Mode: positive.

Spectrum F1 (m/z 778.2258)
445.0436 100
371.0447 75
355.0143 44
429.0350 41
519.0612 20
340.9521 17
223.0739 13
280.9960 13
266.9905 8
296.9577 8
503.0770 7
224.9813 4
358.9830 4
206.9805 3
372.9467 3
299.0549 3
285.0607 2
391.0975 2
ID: Reads as siloxane background ion. This scan alone may not settle the call. Estimated probability 0.90. Observed at 17.0 min.

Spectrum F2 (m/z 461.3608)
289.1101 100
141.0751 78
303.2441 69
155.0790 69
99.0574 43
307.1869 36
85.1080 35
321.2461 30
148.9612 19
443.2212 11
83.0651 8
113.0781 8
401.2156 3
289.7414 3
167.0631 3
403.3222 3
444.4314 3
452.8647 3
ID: Ion formula probably C29H49O4+. This scan alone may not settle the call. Some main peaks are unassigned, so the spectrum may be mixed. Observed at 17.0 min.

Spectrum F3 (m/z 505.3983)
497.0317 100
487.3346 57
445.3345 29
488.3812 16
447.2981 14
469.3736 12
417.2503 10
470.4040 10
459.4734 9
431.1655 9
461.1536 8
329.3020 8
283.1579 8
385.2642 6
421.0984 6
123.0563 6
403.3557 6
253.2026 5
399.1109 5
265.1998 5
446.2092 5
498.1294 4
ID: Ion formula probably C30H53N2O4+. This scan alone may not settle the call. Some main peaks are unassigned, so the spectrum may be mixed. Observed at 17.2 min.

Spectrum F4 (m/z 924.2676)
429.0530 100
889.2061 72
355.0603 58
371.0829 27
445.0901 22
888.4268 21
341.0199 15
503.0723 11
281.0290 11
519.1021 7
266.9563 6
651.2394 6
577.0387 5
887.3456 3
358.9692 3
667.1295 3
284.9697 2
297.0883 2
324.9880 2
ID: Reads as siloxane background ion. This scan alone may not settle the call. Estimated probability 0.93. Observed at 17.2 min.

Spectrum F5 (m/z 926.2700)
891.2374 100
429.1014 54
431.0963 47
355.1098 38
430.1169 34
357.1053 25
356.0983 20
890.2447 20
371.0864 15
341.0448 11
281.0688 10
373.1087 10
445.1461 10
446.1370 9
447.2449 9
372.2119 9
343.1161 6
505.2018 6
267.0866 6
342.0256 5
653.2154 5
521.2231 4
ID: Reads as siloxane background ion. This scan alone may not settle the call. Estimated probability 0.93. Observed at 17.2 min.

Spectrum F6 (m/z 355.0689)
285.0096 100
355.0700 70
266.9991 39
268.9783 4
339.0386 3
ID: Reads as siloxane background ion. Estimated probability 0.95. Observed at 17.3 min.

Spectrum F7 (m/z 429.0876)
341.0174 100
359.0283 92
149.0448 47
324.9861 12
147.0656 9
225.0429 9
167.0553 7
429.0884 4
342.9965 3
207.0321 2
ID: Reads as siloxane background ion. Estimated probability 0.95. Observed at 17.3 min.

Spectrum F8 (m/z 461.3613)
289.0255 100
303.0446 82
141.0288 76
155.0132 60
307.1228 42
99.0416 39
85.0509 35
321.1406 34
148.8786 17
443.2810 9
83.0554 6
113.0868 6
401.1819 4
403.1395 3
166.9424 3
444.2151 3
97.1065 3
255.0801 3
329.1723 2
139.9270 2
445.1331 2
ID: The ion is C29H49O4+. This scan alone may not settle the call. Some main peaks are unassigned, so the spectrum may be mixed. Observed at 17.5 min.

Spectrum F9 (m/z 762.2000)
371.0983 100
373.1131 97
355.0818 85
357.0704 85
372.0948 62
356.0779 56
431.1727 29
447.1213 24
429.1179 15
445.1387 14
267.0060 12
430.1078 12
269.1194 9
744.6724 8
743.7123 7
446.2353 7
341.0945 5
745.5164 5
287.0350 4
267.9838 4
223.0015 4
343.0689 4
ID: Reads as siloxane background ion. This scan alone may not settle the call. Estimated probability 0.93. Observed at 17.8 min.

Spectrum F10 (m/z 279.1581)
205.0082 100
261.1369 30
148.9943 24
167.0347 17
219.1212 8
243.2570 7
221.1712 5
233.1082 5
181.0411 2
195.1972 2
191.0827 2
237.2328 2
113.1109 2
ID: The ion is C16H23O4+. This scan alone may not settle the call. Some main peaks are unassigned, so the spectrum may be mixed. Observed at 17.8 min.

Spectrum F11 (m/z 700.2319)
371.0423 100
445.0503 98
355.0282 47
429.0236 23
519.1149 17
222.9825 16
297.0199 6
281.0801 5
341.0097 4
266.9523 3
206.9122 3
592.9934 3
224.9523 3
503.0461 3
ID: Reads as siloxane background ion. This scan alone may not settle the call. Estimated probability 0.93. Observed at 17.9 min.

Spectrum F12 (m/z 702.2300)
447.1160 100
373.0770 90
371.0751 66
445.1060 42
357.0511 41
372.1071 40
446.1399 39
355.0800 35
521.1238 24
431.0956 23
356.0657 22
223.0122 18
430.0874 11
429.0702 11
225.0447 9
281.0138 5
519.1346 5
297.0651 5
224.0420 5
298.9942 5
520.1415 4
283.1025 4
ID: Reads as siloxane background ion. This scan alone may not settle the call. Estimated probability 0.93. Observed at 18.0 min.

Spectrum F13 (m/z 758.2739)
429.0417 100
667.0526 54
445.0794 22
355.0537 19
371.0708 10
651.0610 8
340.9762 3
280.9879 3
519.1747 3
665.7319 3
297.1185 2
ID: Reads as siloxane background ion. This scan alone may not settle the call. Estimated probability 0.93. Observed at 18.2 min.

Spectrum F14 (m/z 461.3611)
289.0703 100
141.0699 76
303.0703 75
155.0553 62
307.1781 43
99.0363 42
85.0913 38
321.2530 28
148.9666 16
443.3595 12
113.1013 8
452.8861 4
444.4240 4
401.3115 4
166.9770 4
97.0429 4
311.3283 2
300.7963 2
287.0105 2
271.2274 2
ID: The ion is C29H49O4+. This scan alone may not settle the call. Some main peaks are unassigned, so the spectrum may be mixed. Observed at 18.3 min.

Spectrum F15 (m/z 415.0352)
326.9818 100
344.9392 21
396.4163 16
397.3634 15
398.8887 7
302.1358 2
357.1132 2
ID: Reads as inorganic or metal-containing ion. This scan alone may not settle the call. Estimated probability 0.78. Observed at 18.4 min.

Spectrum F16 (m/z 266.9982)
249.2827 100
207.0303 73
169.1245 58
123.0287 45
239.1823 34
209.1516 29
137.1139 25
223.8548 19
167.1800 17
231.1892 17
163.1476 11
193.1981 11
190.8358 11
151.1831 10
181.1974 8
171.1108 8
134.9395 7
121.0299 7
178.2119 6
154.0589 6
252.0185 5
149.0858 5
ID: Unknown. Observed at 18.4 min.

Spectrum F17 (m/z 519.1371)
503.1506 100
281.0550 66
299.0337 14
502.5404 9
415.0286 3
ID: Reads as siloxane background ion. This scan alone may not settle the call. Estimated probability 0.93. Observed at 18.4 min.

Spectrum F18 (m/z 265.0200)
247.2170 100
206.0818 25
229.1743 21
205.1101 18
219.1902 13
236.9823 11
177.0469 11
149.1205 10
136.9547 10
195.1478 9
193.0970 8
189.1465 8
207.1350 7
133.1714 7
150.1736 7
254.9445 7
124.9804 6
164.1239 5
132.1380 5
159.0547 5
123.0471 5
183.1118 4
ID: Reads as inorganic or metal-containing ion. This scan alone may not settle the call. Estimated probability 0.56. Observed at 18.5 min.

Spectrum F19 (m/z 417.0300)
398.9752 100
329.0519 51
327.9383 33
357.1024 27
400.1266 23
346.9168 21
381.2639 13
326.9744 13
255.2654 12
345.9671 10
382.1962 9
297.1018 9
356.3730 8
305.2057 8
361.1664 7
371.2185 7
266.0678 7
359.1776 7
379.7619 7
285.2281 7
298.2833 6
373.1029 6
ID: Reads as inorganic or metal-containing ion. This scan alone may not settle the call. Estimated probability 0.76. Observed at 18.6 min.

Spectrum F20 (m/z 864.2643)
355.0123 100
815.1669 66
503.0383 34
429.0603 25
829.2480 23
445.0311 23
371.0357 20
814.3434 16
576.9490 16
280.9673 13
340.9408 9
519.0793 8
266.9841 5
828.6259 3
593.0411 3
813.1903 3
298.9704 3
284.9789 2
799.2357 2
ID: Reads as siloxane background ion. This scan alone may not settle the call. Estimated probability 0.93. Observed at 18.6 min.

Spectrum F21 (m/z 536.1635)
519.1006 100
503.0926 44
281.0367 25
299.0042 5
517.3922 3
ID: Reads as siloxane background ion. This scan alone may not settle the call. Estimated probability 0.93. Observed at 18.7 min.

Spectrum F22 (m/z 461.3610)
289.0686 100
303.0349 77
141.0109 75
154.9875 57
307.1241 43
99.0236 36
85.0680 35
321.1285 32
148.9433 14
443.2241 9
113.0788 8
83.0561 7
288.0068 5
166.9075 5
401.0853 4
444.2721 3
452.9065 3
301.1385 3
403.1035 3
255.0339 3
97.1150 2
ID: The ion is C29H49O4+. This scan alone may not settle the call. Some main peaks are unassigned, so the spectrum may be mixed. Observed at 18.7 min.

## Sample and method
Acquired on: LTQ Velos ETD
Run type: blank
Method: LC-MS/MS lipidomics, positive mode
Dataset: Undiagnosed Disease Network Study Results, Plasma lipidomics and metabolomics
